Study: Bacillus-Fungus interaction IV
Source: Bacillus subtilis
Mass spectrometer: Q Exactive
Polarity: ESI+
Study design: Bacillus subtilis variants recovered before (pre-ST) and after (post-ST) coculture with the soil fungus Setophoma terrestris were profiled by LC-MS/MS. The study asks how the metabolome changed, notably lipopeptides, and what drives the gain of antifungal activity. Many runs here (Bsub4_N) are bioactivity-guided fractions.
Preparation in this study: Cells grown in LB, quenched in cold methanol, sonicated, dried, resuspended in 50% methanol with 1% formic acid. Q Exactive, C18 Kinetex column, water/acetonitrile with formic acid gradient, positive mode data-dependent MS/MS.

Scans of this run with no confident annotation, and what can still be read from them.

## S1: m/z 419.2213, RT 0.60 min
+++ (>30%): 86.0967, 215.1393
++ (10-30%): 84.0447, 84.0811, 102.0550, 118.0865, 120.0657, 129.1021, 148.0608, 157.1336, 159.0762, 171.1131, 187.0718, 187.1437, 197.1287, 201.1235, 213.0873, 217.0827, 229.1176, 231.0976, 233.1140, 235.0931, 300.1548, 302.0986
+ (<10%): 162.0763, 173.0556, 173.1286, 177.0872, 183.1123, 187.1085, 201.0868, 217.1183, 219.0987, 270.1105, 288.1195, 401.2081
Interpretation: Ranked ion formulas (unconfirmed): C19H35N2O6S+ 0.80. If right, neutral C19H34N2O6S, [M+H]+. Assuming C19H35N2O6S+: fragments: 235.0931 C8H15N2O6+, 233.1140 C9H17N2O5+, 231.0976 C9H15N2O5+, 229.1176 C10H17N2O4+, 219.0987 C8H15N2O5+, 217.1183 C9H17N2O4+, 217.0827 C8H13N2O5+, 215.1393 C10H19N2O3+, 213.0873 C9H13N2O4+, 201.1235 C9H17N2O3+, 201.0868 C8H13N2O4+, 197.1287 C10H17N2O2+, 187.1437 C9H19N2O2+, 187.1085 C8H15N2O3+, 187.0718 C7H11N2O4+, 183.1123 C9H15N2O2+, 177.0872 C6H13N2O4+, 173.1286 C8H17N2O2+, 173.0556 C6H9N2O4+, 171.1131 C8H15N2O2+, 162.0763 C6H12NO4+, 159.0762 C6H11N2O3+, 157.1336 C8H17N2O+, 148.0608 C5H10NO4+, 129.1021 C6H13N2O+, 120.0657 C4H10NO3+, 118.0865 C5H12NO2+, 102.0550 C4H8NO2+, 86.0967 C5H12N+, 84.0811 C5H10N+, 84.0447 C4H6NO+.

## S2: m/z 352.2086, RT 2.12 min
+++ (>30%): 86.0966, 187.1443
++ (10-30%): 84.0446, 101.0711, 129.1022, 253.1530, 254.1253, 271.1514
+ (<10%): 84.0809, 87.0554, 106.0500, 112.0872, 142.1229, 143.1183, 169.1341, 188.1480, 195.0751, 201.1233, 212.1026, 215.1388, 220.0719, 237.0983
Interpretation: Fragments with one fitting formula: 143.1183 C7H15N2O+, 142.1229 C8H16NO+, 129.1022 C6H13N2O+, 112.0872 C5H10N3+, 106.0500 C3H8NO3+, 101.0711 C4H9N2O+, 87.0554 C3H7N2O+, 86.0966 C5H12N+, 84.0809 C5H10N+, 84.0446 C4H6NO+. Possible markers: 86.0966 (leucine or isoleucine immonium), 84.0446 (glutamate or glutamine fragment).

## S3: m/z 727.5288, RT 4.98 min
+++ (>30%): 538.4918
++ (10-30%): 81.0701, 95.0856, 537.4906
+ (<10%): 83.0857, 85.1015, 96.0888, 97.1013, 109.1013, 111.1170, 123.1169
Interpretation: Fragments with one fitting formula: 123.1169 C9H15+, 109.1013 C8H13+, 97.1013 C7H13+, 95.0856 C7H11+, 85.1015 C6H13+, 83.0857 C6H11+, 81.0701 C6H9+.

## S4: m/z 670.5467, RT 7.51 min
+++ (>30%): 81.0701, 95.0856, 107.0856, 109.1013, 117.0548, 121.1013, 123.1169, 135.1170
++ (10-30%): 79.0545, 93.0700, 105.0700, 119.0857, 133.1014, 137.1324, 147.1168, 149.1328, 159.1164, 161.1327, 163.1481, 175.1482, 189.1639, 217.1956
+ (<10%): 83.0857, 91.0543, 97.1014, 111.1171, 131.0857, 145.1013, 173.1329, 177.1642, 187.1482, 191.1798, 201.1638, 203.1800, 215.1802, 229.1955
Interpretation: Fragments with one fitting formula: 173.1329 C13H17+, 163.1481 C12H19+, 161.1327 C12H17+, 159.1164 C12H15+, 149.1328 C11H17+, 147.1168 C11H15+, 145.1013 C11H13+, 137.1324 C10H17+, 135.1170 C10H15+, 133.1014 C10H13+, 123.1169 C9H15+, 121.1013 C9H13+, 119.0857 C9H11+, 117.0548 C5H9O3+, 111.1171 C8H15+, 109.1013 C8H13+, 107.0856 C8H11+, 105.0700 C8H9+, 97.1014 C7H13+, 95.0856 C7H11+, 93.0700 C7H9+, 91.0543 C7H7+, 83.0857 C6H11+, 81.0701 C6H9+, 79.0545 C6H7+.
